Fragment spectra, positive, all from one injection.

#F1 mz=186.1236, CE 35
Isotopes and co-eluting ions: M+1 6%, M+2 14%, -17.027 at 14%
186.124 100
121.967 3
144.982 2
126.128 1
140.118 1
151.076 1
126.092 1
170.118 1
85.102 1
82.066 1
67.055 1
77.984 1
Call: Mass differences fit CH2O2 to 140.118. Low-mass fragments fit 85.102 C6H13+, 67.055 C5H7+. tR 1541 s.

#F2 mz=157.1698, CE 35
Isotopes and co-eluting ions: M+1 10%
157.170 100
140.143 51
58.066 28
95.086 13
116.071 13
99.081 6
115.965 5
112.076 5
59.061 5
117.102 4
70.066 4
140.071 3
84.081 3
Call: C9H21N2+; most likely C9H20N2 as [M+H]+. No structure assigned. tR 1548 s.
Annotated peaks: 58.066: C3H8N+ loss of C6H13N | 59.061: C2H7N2+ loss of C7H14 | 70.066: C4H8N+ loss of C5H13N | 84.081: C5H10N+ loss of C4H11N | 140.143: C9H18N+ loss of NH3 | 157.170: precursor

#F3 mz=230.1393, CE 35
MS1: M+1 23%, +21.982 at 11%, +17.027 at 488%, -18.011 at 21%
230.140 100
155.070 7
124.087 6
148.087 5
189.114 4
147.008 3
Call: Ion formula probably C12H16N5+. This ion alone may not settle the call. tR 1551 s.
Annotated peaks: 124.087: C6H10N3+ loss of C6H6N2 | 148.087: C8H10N3+ loss of C4H6N2 | 189.114: C10H13N4+ loss of C2H3N | 230.140: precursor

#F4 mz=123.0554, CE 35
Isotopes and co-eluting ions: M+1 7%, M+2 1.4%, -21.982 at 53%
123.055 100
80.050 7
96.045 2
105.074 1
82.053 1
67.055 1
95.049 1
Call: [M+H]+ of C6H6N2O; a weak lead is Nicotinamide, NC(=O)c1cccnc1 or something close to it. tR 1546 s.
Annotated peaks: 67.055: C5H7+ loss of CN2O | 80.050: C5H6N+ loss of HNCO | 96.045: C5H6NO+ loss of HCN | 123.055: precursor
Candidates for C6H6N2O [M+H]+, with the chance of each: Nicotinamide, NC(=O)c1cccnc1 (0.43) | Isonicotinamide, NC(=O)c1ccncc1 (0.05) | not listed (0.52)

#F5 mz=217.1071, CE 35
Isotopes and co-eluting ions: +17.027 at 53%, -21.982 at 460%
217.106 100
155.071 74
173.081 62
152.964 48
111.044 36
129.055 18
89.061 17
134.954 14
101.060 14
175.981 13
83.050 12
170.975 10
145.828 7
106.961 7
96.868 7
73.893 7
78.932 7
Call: Ion formula probably C9H14N4NaO+. tR 1550 s.

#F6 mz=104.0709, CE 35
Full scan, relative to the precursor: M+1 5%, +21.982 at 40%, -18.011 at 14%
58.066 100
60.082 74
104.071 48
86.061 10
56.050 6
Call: C4H10NO2+; most likely C4H9NO2 as [M+H]+. No structure assigned. tR 1543 s.
Annotated peaks: 56.050: C3H6N+ loss of CH4O2 | 58.066: C3H8N+ loss of CH2O2 | 60.082: C3H10N+ loss of CO2 | 86.061: C4H8NO+ loss of H2O | 104.071: precursor
Candidates for C4H9NO2 [M+H]+, with the chance of each: 2-hydroxybutanamide, CCC(O)C(N)=O (0.07) | 3-amino-1-hydroxybutan-2-one, CC(N)C(=O)CO (0.05) | Dimethylglycine, CN(C)CC(=O)O (0.04) | N-Ethylglycine, CCNCC(=O)O (0.03) | not listed (0.81)

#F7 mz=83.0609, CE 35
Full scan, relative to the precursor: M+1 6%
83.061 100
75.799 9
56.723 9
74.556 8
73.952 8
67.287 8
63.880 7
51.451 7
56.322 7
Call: Ion formula probably C4H7N2+. This ion alone may not settle the call. tR 1546 s.

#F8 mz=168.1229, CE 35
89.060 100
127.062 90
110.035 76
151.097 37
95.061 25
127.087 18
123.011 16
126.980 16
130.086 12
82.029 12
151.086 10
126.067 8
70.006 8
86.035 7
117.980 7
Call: [M+NH4]+ of C6H14O4; a weak lead is Triethylene glycol, OCCOCCOCCO or something close to it. The spectrum may be mixed. tR 1550 s.

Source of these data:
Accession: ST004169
